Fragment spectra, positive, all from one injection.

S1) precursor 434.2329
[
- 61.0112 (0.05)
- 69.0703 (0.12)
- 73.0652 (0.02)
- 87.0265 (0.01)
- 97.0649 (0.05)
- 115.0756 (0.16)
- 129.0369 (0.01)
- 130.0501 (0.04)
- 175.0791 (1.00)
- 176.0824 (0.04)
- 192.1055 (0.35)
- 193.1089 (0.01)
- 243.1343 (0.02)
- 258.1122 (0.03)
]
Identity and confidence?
Formula candidates: C19H36N3O6S+ (score 0.34, explains 97%). Fragments with one fitting formula: 115.0756 C6H11O2+, 97.0649 C6H9O+, 69.0703 C5H9+. It comes off at 1.8 min.

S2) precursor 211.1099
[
- 81.0338 (0.06) C5H5O+ (C5H10N2O2 lost)
- 105.0700 (0.07) C8H9+ (C2H6N2O3 lost)
- 119.0858 (0.07) C9H11+ (CH4N2O3 lost)
- 123.0919 (0.52) C7H11N2+ (C3H4O3 lost)
- 133.1014 (0.11)
- 135.0443 (0.13) C8H7O2+ (C2H8N2O lost)
- 137.0602 (0.13) C8H9O2+ (C2H6N2O lost)
- 137.1076 (0.08) C8H13N2+ (C2H2O3 lost)
- 147.0807 (0.05)
- 147.0920 (0.15) C9H11N2+ (CH2O2 + H2O lost)
- 147.1170 (0.07)
- 150.0915 (0.05) C9H12NO+ (CH3NO2 lost)
- 151.0394 (0.62) C8H7O3+ (C2H8N2 lost)
- 151.0757 (0.08) C9H11O2+ (CH4N2O lost)
- 151.1121 (0.05)
- 164.0706 (0.05) C9H10NO2+ (CH5NO lost)
- 164.1070 (0.06)
- 165.0551 (0.15) C9H9O3+ (CH6N2 lost)
- 165.1028 (1.00) C9H13N2O+ (CH2O2 lost)
- 166.0866 (0.05) C9H12NO2+ (CH3NO lost)
- 175.0881 (0.07)
- 192.1021 (0.13)
- 192.1381 (0.06)
- 193.0499 (0.51)
- 193.0988 (0.25)
- 193.1357 (0.11)
- 194.0808 (0.05) C10H12NO3+ (NH3 lost)
- 211.1086 (0.86) precursor
]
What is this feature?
Likely formula C10H14N2O3 ([M+H]+, ion C10H15N2O3+). (p = 0.74). It comes off at 1.8 min.

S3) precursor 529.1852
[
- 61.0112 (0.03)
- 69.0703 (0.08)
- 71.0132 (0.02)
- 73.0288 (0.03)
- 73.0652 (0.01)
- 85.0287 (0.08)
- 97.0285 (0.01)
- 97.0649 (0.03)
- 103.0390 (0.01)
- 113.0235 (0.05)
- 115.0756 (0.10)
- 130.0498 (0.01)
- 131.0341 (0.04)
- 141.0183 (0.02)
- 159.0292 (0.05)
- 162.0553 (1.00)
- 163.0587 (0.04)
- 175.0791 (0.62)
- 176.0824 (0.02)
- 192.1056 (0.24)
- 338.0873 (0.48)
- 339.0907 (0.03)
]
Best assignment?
Formula candidates: C23H33N2O10S+ (score 0.15, explains 94%). Fragments with one fitting formula: 115.0756 C6H11O2+, 113.0235 C5H5O3+, 85.0287 C4H5O2+, 69.0703 C5H9+. It comes off at 1.8 min.

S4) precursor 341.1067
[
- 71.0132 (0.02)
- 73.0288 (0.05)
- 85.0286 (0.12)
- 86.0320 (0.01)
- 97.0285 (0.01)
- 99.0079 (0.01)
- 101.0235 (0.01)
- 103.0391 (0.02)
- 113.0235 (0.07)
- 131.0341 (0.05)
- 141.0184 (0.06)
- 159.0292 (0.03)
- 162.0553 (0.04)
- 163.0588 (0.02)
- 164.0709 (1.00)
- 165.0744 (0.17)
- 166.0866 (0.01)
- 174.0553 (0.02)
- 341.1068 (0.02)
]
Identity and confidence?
Fragments with one fitting formula: 113.0235 C5H5O3+, 85.0286 C4H5O2+. It comes off at 1.8 min.

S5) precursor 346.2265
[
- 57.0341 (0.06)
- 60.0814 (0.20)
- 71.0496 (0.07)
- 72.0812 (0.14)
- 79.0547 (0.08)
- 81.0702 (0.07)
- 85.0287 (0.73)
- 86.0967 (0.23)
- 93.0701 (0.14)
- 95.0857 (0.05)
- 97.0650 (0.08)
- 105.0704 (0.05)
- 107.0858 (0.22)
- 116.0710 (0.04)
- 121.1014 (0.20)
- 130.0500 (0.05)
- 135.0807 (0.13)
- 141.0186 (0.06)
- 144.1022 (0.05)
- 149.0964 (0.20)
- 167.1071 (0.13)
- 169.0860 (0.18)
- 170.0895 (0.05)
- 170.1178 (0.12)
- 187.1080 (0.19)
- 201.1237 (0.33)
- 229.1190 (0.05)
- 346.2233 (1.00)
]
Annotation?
Fragments with one fitting formula: 170.1178 C9H16NO2+, 144.1022 C7H14NO2+, 141.0186 C6H5O4+, 135.0807 C9H11O+, 130.0500 C5H8NO3+, 121.1014 C9H13+, 116.0710 C5H10NO2+, 107.0858 C8H11+, 105.0704 C8H9+, 97.0650 C6H9O+, 95.0857 C7H11+, 93.0701 C7H9+, 86.0967 C5H12N+, 85.0287 C4H5O2+, 81.0702 C6H9+, 79.0547 C6H7+, 72.0812 C4H10N+, 71.0496 C4H7O+, 60.0814 C3H10N+, 57.0341 C3H5O+. It comes off at 1.8 min.

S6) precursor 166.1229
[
- 67.0547 (0.07) C5H7+ (C5H9NO lost)
- 71.0859 (0.05) C5H11+ (C5H5NO lost)
- 79.0546 (0.13) C6H7+ (C4H9NO lost)
- 84.9600 (0.31)
- 91.0544 (0.07) C7H7+ (C3H9NO lost)
- 93.0701 (0.21) C7H9+ (C3H7NO lost)
- 95.0493 (0.06) C6H7O+ (C4H9N lost)
- 95.0858 (0.06) C7H11+ (C3H5NO lost)
- 96.0446 (0.38) C5H6NO+ (C5H10 lost)
- 102.9705 (0.07)
- 105.0701 (0.08) C8H9+ (C2H7NO lost)
- 107.0494 (0.07) C7H7O+ (C3H9N lost)
- 107.0858 (0.38) C8H11+ (C2H5NO lost)
- 109.0650 (0.09) C7H9O+ (C3H7N lost)
- 119.0858 (0.08) C9H11+ (CH5NO lost)
- 120.0811 (0.23) C8H10N+ (C2H6O lost)
- 121.0650 (0.15) C8H9O+ (C2H7N lost)
- 121.1014 (0.17) C9H13+ (CH3NO lost)
- 123.0806 (0.06) C8H11O+ (C2H5N lost)
- 125.0600 (0.14)
- 137.0964 (0.05) C9H13O+ (CH3N lost)
- 138.0551 (0.06)
- 139.0756 (0.09)
- 139.0868 (0.19)
- 148.0389 (0.08)
- 149.0603 (0.09)
- 149.0965 (0.14) C10H13O+ (NH3 lost)
- 166.1230 (1.00) precursor
]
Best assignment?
Best ion formula, uncertain: C10H16NO+. (p = 0.78). It comes off at 1.9 min.

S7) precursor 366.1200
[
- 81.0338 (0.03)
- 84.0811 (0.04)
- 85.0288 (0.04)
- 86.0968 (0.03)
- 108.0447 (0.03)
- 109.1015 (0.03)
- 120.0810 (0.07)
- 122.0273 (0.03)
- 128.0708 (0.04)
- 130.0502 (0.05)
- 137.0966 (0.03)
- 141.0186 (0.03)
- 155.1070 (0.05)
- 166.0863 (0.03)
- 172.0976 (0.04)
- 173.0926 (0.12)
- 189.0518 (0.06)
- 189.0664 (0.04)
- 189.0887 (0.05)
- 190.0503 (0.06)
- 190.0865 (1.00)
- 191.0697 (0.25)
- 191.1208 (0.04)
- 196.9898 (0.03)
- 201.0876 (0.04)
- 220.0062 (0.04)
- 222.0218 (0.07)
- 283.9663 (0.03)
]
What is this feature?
Fragments with one fitting formula: 155.1070 C9H15O2+, 130.0502 C5H8NO3+, 120.0810 C8H10N+. It comes off at 1.9 min.

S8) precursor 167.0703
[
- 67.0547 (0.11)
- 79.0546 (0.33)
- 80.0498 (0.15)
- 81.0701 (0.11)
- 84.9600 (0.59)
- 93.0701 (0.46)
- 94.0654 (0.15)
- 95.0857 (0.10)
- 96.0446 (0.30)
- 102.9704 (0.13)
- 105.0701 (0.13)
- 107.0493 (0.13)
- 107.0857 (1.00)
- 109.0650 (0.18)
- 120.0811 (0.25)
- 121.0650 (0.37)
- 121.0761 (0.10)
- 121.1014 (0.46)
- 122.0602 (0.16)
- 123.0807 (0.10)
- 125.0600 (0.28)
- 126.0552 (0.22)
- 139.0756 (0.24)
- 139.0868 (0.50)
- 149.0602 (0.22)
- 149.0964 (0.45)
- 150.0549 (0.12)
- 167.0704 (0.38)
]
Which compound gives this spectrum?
Mass differences fit CO to 139.0756, C2H2O to 125.0600, CH2O2 to 121.0650, C2H2O3 to 93.0701. Fragments with one fitting formula: 126.0552 C6H8NO2+, 125.0600 C7H9O2+, 123.0807 C8H11O+, 122.0602 C7H8NO+, 121.0761 C7H9N2+, 121.0650 C8H9O+, 109.0650 C7H9O+, 107.0857 C8H11+, 107.0493 C7H7O+, 105.0701 C8H9+, 96.0446 C5H6NO+, 95.0857 C7H11+, 94.0654 C6H8N+, 93.0701 C7H9+, 81.0701 C6H9+, 79.0546 C6H7+, 67.0547 C5H7+. It comes off at 1.9 min.

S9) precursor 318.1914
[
- 55.0548 (0.03)
- 60.0813 (0.26) C3H10N+
- 69.0702 (0.02)
- 83.0858 (0.20) C6H11+
- 85.0287 (0.77) C4H5O2+
- 86.0319 (0.02)
- 93.0701 (0.02)
- 95.0857 (0.03) C7H11+
- 111.0806 (0.18) C7H11O+
- 121.0650 (0.02)
- 125.0599 (0.02)
- 129.0912 (0.05) C7H13O2+ (C8H15NO4 lost)
- 135.0807 (0.02)
- 139.0756 (0.16) C8H11O2+ (C7H17NO4 lost)
- 141.0911 (0.06) C8H13O2+ (C7H15NO4 lost)
- 142.0948 (0.02)
- 144.1022 (0.07) C7H14NO2+ (C8H14O4 lost)
- 150.0916 (0.01)
- 151.0757 (0.01)
- 157.0863 (0.42) C8H13O3+ (C7H15NO3 lost)
- 158.0899 (0.02)
- 159.1131 (0.02)
- 175.0968 (0.66) C8H15O4+ (C7H13NO2 lost)
- 176.1000 (0.03)
- 179.0704 (0.02)
- 241.1075 (0.04) C12H17O5+ (C3H11NO lost)
- 259.1178 (0.23) C12H19O6+ (C3H9N lost)
- 318.1915 (1.00) precursor
]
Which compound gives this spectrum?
Tentatively the lipid CAR 8:1;O2 (C15H27NO6, [M+H]+). (p = 0.52). It comes off at 1.9 min.

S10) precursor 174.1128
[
- 57.0705 (0.01)
- 61.0112 (0.03)
- 69.0703 (0.18) C5H9+ (C3H7NO3 lost)
- 73.0652 (0.02)
- 85.0651 (0.01)
- 86.0966 (1.00) C5H12N+ (C3H4O3 lost)
- 87.0999 (0.02)
- 90.0551 (0.02)
- 97.0650 (0.02)
- 109.0649 (0.01)
- 115.0755 (0.02)
- 128.1071 (0.46) C7H14NO+ (CH2O2 lost)
- 129.1106 (0.02)
- 132.1021 (0.18) C6H14NO2+ (C2H2O lost)
]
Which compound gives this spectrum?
[M+H]+ of C8H15NO3; a weak lead is N-acetyl-l-leucine, CC(=O)NC(CC(C)C)C(=O)O or something close to it. Likely class: Carboxylic acids and derivatives. (p = 0.63). It comes off at 1.9 min.
Candidates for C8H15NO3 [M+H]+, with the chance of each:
- N-acetyl-l-leucine, CC(=O)NC(CC(C)C)C(=O)O (0.63)
- N-Acetyl-allo-isoleucine, CCC(C)C(NC(C)=O)C(=O)O (0.06)
- N-acetyl-d-norleucine, CCCCC(NC(C)=O)C(=O)O (0.06)
- none of these (0.25)

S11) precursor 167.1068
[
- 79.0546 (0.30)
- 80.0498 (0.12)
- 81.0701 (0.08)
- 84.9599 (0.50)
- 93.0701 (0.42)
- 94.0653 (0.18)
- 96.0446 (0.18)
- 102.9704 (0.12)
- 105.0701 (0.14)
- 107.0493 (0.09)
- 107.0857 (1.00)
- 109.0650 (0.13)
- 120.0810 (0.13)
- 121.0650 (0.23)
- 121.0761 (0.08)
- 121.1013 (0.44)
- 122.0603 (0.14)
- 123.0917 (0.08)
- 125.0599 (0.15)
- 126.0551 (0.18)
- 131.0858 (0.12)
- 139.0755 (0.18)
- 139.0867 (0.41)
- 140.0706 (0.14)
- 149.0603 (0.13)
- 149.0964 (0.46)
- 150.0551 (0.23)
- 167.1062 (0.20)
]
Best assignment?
Mass differences fit H2O to 149.0964, CH2O2 to 121.1013, C2H6O to 121.0650, C2H4O2 to 107.0857. Fragments with one fitting formula: 149.0964 C10H13O+, 139.0867 C7H11N2O+, 125.0599 C7H9O2+, 123.0917 C7H11N2+, 122.0603 C7H8NO+, 121.1013 C9H13+, 121.0761 C7H9N2+, 121.0650 C8H9O+, 120.0810 C8H10N+, 109.0650 C7H9O+, 107.0857 C8H11+, 107.0493 C7H7O+, 105.0701 C8H9+, 96.0446 C5H6NO+, 94.0653 C6H8N+, 93.0701 C7H9+, 81.0701 C6H9+, 79.0546 C6H7+. It comes off at 1.9 min.

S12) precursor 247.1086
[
- 56.0501 (0.15) C3H6N+ (C10H9NO3 lost)
- 81.0338 (0.07) C5H5O+ (C8H10N2O2 lost)
- 81.0702 (0.07) C6H9+ (C7H6N2O3 lost)
- 82.0654 (0.06) C5H8N+ (C8H7NO3 lost)
- 83.0607 (0.10) C4H7N2+ (C9H8O3 lost)
- 84.0447 (0.76) C4H6NO+ (C9H9NO2 lost)
- 85.0287 (0.08) C4H5O2+ (C9H10N2O lost)
- 86.0967 (0.06)
- 91.0544 (1.00) C7H7+ (C6H8N2O3 lost)
- 101.0711 (0.07) C4H9N2O+ (C9H6O2 lost)
- 102.0552 (0.11) C4H8NO2+ (C9H7NO lost)
- 105.0701 (0.06) C8H9+ (C5H6N2O3 lost)
- 116.0709 (0.06) C5H10NO2+ (C8H5NO lost)
- 122.0272 (0.10)
- 129.0660 (0.62) C5H9N2O2+ (C8H6O lost)
- 130.0501 (0.22) C5H8NO3+ (C8H7N lost)
- 131.0538 (0.06)
- 133.1014 (0.05) C10H13+ (C3H2N2O3 lost)
- 136.0760 (0.84) C8H10NO+ (C5H5NO2 lost)
- 147.1171 (0.06) C11H15+ (C2N2O3 lost)
- 180.1386 (0.09)
- 192.1385 (0.13)
- 198.1491 (0.26)
- 199.1525 (0.06)
- 210.1492 (0.54)
- 211.1525 (0.15)
- 228.1599 (0.17)
- 247.1094 (0.06) precursor
]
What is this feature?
The ion is C13H15N2O3+. This scan alone may not settle the call. (p = 0.90). It comes off at 1.9 min.
Candidates, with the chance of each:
- Phenylacetylglutamine, NC(=O)CCC(NC(=O)Cc1ccccc1)C(=O)O as [M+H-H2O]+ (0.30)
- Antineoplaston A10, O=C1CCC(NC(=O)Cc2ccccc2)C(=O)N1 as [M+H]+ (0.24)
- O=C1CCC(NC(=O)C2=CC=CCC=C2)C(=O)N1 as [M+H]+ (0.03)
- none of these (0.43)

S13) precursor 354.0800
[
- 60.0813 (0.02)
- 71.0133 (0.02)
- 73.0289 (0.05) C3H5O2+
- 85.0287 (0.16) C4H5O2+
- 101.0236 (0.02)
- 103.0392 (0.02)
- 105.0337 (0.01)
- 113.0235 (0.06) C5H5O3+
- 130.0654 (0.02)
- 131.0341 (0.05) C5H7O4+
- 131.0856 (0.01)
- 141.0185 (0.03)
- 143.1070 (0.01)
- 151.0392 (0.04) C8H7O3+
- 159.0293 (0.03)
- 159.0802 (0.02)
- 163.0395 (0.02)
- 165.0547 (0.02)
- 177.0546 (0.22) C10H9O3+ (C5H7NO6 lost)
- 177.0900 (0.01)
- 178.0501 (1.00) C9H8NO3+ (C6H8O6 lost)
- 178.0853 (0.12)
- 178.1214 (0.02)
- 179.0535 (0.03)
- 179.0697 (0.19) C10H11O3+ (C5H5NO6 lost)
- 193.0499 (0.14) C10H9O4+ (C5H7NO5 lost)
- 274.1799 (0.02)
- 354.0838 (0.13) precursor
]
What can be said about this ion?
Likely formula C15H15NO9 ([M+H]+, ion C15H16NO9+). Likely class: Organooxygen compounds. (p = 0.82). It comes off at 1.9 min.

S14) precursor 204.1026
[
- 69.0703 (0.02)
- 71.0495 (0.02)
- 79.0546 (0.02)
- 81.0338 (1.00) C5H5O+ (C7H9NO lost)
- 81.0702 (0.03)
- 82.0371 (0.02)
- 86.0967 (0.07)
- 93.0701 (0.02)
- 95.0858 (0.02)
- 98.0603 (0.07) C5H8NO+ (C7H6O lost)
- 99.0266 (0.02)
- 107.0858 (0.09) C8H11+ (C4H3NO2 lost)
- 109.0651 (0.04) C7H9O+ (C5H5NO lost)
- 109.1015 (0.02)
- 121.1015 (0.03)
- 126.0554 (0.02)
- 131.0857 (0.02)
- 138.0552 (0.02)
- 138.0914 (0.02)
- 144.0658 (0.15)
- 145.0322 (0.04)
- 149.0965 (0.06) C10H13O+ (C2HNO lost)
- 158.1180 (0.07)
- 159.1175 (0.02)
- 163.0757 (0.03)
- 167.1070 (0.03)
- 186.0555 (0.02)
- 204.1023 (0.31) precursor
]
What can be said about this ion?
Best ion formula, uncertain: C12H14NO2+. (p = 0.63). It comes off at 1.9 min.

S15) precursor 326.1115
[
- 60.0813 (0.09) C3H10N+
- 70.0655 (0.05) C4H8N+
- 85.0287 (0.39) C4H5O2+
- 95.0129 (0.04) C5H3O2+
- 115.0504 (0.17) C4H7N2O2+
- 116.0708 (0.13) C5H10NO2+
- 119.0858 (0.08) C9H11+
- 120.0811 (0.05) C8H10N+
- 123.0530 (0.15) C4H8N2NaO+
- 136.0759 (0.16) C8H10NO+ (C7H7N2NaO3 lost)
- 137.0963 (0.04) C9H13O+ (C6H4N3NaO3 lost)
- 138.0916 (0.04) C8H12NO+ (C7H5N2NaO3 lost)
- 147.0808 (0.08) C10H11O+ (C5H6N3NaO3 lost)
- 151.0482 (0.10) C5H8N2NaO2+ (C10H9NO2 lost)
- 152.0322 (0.13) C5H7NNaO3+ (C10H10N2O lost)
- 155.1182 (0.33)
- 165.0550 (0.40) C9H9O3+ (C6H8N3NaO lost)
- 165.0913 (0.12) C10H13O2+ (C5H4N3NaO2 lost)
- 169.0587 (0.09) C5H10N2NaO3+ (C10H7NO lost)
- 183.1133 (0.50) C9H15N2O2+ (C6H2NNaO2 lost)
- 194.0277 (0.05)
- 198.0529 (0.07) C10H9NNaO2+ (C5H8N2O2 lost)
- 199.0281 (0.08)
- 262.9897 (0.08)
- 281.0002 (0.07)
- 281.0894 (0.09) C14H14N2NaO3+ (CH3NO lost)
- 309.0846 (0.22) C15H14N2NaO4+ (NH3 lost)
- 326.1121 (1.00) precursor
]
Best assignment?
Best ion formula, uncertain: C15H17N3NaO4+. This scan alone may not settle the call. (p = 0.74). It comes off at 1.9 min.
Candidates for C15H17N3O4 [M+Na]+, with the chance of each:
- indol-3-ylacetylglutamine, NC(=O)CCC(NC(=O)Cc1c[nH]c2ccccc12)C(=O)O (0.26)
- none of these (0.74)

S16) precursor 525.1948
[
- 55.0185 (0.02)
- 57.0341 (0.05) C3H5O+
- 69.0340 (0.02)
- 73.0288 (0.03)
- 85.0287 (0.05) C4H5O2+
- 115.0390 (0.03)
- 119.0858 (0.02)
- 130.0500 (0.04) C5H8NO3+
- 133.0497 (0.04)
- 147.0809 (0.02)
- 204.0883 (0.09) C9H10N5O+
- 216.0886 (1.00) C10H10N5O+
- 217.0914 (0.04)
- 230.1039 (0.09) C11H12N5O+
- 240.0883 (0.25) C12H10N5O+
- 246.0991 (0.05) C11H12N5O2+
- 258.0987 (0.04)
- 268.0830 (0.07)
- 272.1143 (0.04)
- 300.1090 (0.95)
- 301.1121 (0.05)
- 315.1196 (0.02)
- 333.1306 (0.04)
- 343.1150 (0.03)
- 361.1263 (0.16)
- 375.1415 (0.10)
- 393.1525 (0.60) C16H21N6O6+ (C5H8O4 lost)
- 394.1550 (0.03)
]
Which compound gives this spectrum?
[M+H]+ of C21H28N6O10; best candidate, uncertain: COC(=O)NC(C(=O)OC)C(O)Cc1c(C)nc2n(C)c3c(ncn3C3OC(CO)C(O)C3O)c(=O)n12. Likely class: Purine nucleosides. (p = 0.59). It comes off at 1.9 min.
Candidates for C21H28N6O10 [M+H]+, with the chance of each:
- COC(=O)NC(C(=O)OC)C(O)Cc1c(C)nc2n(C)c3c(ncn3C3OC(CO)C(O)C3O)c(=O)n12 (0.59)
- none of these (0.41)

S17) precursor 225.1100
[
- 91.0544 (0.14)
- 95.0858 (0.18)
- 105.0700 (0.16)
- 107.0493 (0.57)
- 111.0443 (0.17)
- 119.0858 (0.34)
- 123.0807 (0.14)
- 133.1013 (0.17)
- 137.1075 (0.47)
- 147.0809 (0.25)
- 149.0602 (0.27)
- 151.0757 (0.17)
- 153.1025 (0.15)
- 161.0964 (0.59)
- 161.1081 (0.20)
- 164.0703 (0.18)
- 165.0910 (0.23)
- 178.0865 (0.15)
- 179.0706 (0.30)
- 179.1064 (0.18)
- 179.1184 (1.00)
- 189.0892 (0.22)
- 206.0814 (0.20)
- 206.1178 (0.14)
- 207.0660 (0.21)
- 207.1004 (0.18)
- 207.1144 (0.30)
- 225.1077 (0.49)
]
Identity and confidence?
The ion is C10H18NaO4+. This ion alone may not settle the call. It comes off at 2.0 min.

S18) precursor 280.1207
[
- 74.0063 (0.11) C2H4NS+
- 82.0655 (0.08) C5H8N+ (C6H14O5S lost)
- 84.0811 (0.05) C5H10N+ (C6H12O5S lost)
- 85.0287 (0.20) C4H5O2+ (C7H17NO3S lost)
- 88.0396 (0.05) C3H6NO2+ (C8H16O3S lost)
- 95.0857 (0.22) C7H11+ (C4H11NO5S lost)
- 96.0446 (0.05) C5H6NO+ (C6H16O4S lost)
- 120.0116 (1.00) C3H6NO2S+ (C8H16O3 lost)
- 122.0602 (0.09) C7H8NO+ (C4H14O4S lost)
- 123.0807 (0.05) C8H11O+ (C3H11NO4S lost)
- 127.0579 (0.05) C7H11S+ (C4H11NO5 lost)
- 128.0708 (0.04) C6H10NO2+ (C5H12O3S lost)
- 132.0117 (0.04)
- 134.0966 (0.06) C9H12N+ (C2H10O5S lost)
- 141.0912 (0.05) C8H13O2+ (C3H9NO3S lost)
- 146.0966 (0.06) C10H12N+ (CH10O5S lost)
- 148.1123 (0.15) C10H14N+ (CH8O5S lost)
- 175.1234 (0.16)
- 191.1182 (0.04)
- 192.1022 (0.04) C11H14NO2+ (H8O3S lost)
- 216.1057 (0.13) C10H18NO2S+ (CH2O2 + H2O lost)
- 217.0895 (0.07) C10H17O3S+ (CH5NO2 lost)
- 237.1239 (0.04)
- 244.1003 (0.19) C11H18NO3S+ (2 H2O lost)
- 245.0832 (0.05)
- 262.1107 (0.15) C11H20NO4S+ (H2O lost)
- 263.0932 (0.07)
- 280.1207 (0.11) precursor
]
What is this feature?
Likely formula C11H21NO5S ([M+H]+, ion C11H22NO5S+). (p = 0.75). It comes off at 2.0 min.
Candidates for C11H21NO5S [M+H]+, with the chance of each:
- CCCCCC(O)C(SCC(N)C(=O)O)C(=O)O (in silico) (0.15)
- none of these (0.85)

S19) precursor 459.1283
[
- 120.0657 (0.02)
- 130.0496 (0.01)
- 156.0771 (0.01)
- 182.0499 (0.63) C6H8N5S+
- 183.0539 (0.01)
- 208.0293 (1.00) C7H6N5OS+
- 209.0319 (0.03)
- 214.1440 (0.02)
- 282.1103 (0.01)
- 283.1107 (0.02)
- 283.1462 (0.03)
- 284.1282 (0.02)
- 327.0873 (0.49) C11H15N6O4S+ (C5H8O4 lost)
- 328.0898 (0.02)
]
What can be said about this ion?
Likely CSc1nc(NC(=O)NC(C(=O)O)C(C)O)c2ncn(C3OC(CO)C(O)C3O)c2n1 (C16H22N6O8S, [M+H]+). Likely class: Purine nucleosides. (p = 0.74). It comes off at 2.0 min.
Candidates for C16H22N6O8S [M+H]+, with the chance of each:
- CSc1nc(NC(=O)NC(C(=O)O)C(C)O)c2ncn(C3OC(CO)C(O)C3O)c2n1 (0.74)
- none of these (0.26)

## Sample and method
Sample origin: Homo sapiens
Instrument: Q Exactive
Preparation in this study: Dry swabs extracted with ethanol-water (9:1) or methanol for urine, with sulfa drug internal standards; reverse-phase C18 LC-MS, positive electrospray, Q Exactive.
Clinical group: healthy
Extract: methanol
Method: C18 positive ESI, Q Exactive
Material: urine
Study: Amerindians UrbanizationGradient
Repository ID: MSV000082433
